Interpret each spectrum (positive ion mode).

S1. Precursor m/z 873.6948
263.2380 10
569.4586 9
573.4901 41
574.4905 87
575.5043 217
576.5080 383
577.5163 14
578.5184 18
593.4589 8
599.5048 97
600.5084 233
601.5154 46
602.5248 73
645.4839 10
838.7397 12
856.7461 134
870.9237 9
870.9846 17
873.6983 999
Ion formula probably C55H94NaO6+. Observed at 596 s.

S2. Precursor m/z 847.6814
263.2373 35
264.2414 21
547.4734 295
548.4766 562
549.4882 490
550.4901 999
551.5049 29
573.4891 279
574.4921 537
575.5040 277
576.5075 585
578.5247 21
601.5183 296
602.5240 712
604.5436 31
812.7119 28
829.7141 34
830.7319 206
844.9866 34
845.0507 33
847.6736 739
Ion formula probably C53H92NaO6+. The call may need more than this one scan. Estimated probability 0.67. Observed at 581 s.

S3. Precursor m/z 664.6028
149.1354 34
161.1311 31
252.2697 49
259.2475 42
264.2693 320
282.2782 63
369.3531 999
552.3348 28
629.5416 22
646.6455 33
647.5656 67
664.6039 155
Ion formula probably C45H78NO2+. A better scan would help confirm this. Estimated probability 0.90. Observed at 631 s.

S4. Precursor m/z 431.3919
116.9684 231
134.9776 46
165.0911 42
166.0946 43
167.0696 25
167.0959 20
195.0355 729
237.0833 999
Ion formula probably C29H51O2+. Some main peaks are unassigned, so the spectrum may be mixed. Observed at 585 s.

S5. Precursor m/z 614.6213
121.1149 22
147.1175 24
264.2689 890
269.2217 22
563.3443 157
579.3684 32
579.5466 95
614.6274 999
Formula candidates: C42H80NO+ (46% of fragment height). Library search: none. Observed at 634 s.

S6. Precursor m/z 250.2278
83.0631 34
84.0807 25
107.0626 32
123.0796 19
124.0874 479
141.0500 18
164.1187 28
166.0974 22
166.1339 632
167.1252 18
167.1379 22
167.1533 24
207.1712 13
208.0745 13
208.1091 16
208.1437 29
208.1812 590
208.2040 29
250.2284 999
Precursor loses C3H6 to 208.1812. Likely formula C15H27N3 ([M+H]+, ion C15H28N3+). Estimated probability 0.87. Observed at 800 s.

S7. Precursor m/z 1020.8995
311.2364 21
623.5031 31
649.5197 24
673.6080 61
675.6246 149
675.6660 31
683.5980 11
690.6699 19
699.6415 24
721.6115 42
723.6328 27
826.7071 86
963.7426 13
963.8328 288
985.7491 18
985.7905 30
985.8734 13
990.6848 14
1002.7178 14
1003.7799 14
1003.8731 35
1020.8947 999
Precursor loses NH3 to 1003.8731. Ion formula probably C66H118NO6+. Class: Glycerolipids. Estimated probability 0.76. Observed at 668 s.

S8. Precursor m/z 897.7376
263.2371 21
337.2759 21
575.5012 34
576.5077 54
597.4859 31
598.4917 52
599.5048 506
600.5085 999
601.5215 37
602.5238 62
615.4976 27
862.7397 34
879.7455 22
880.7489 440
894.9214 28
Ion formula probably C55H102KO6+. Another ion of the same compound would help confirm this. Observed at 699 s.

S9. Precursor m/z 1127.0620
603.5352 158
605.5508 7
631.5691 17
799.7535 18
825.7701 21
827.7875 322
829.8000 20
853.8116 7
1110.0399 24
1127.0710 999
Ion formula probably C73H140NO6+. Observed at 570 s.

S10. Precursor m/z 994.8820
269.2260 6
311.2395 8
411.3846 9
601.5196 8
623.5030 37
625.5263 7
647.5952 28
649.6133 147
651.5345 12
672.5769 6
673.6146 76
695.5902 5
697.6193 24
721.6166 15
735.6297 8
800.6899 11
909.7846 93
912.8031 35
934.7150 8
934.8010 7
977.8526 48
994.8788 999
Precursor loses NH3 to 977.8526. Ion formula probably C64H116NO6+. Estimated probability 0.78. Observed at 663 s.

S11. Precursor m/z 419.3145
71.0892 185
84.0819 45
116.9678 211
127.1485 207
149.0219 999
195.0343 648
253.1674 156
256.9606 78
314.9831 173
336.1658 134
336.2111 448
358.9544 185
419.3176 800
Likely formula C26H42O4 ([M+H]+, ion C26H43O4+). Observed at 816 s.

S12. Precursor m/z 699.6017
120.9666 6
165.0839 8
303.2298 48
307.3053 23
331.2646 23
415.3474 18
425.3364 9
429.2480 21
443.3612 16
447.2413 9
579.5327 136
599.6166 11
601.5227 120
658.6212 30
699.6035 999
Likely inorganic or metal-containing ion. A better scan would help confirm this. Estimated probability 0.77. Observed at 659 s.

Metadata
Study organism: Homo sapiens/Rattus norvegicus
Method: QTOF positive mode
Study: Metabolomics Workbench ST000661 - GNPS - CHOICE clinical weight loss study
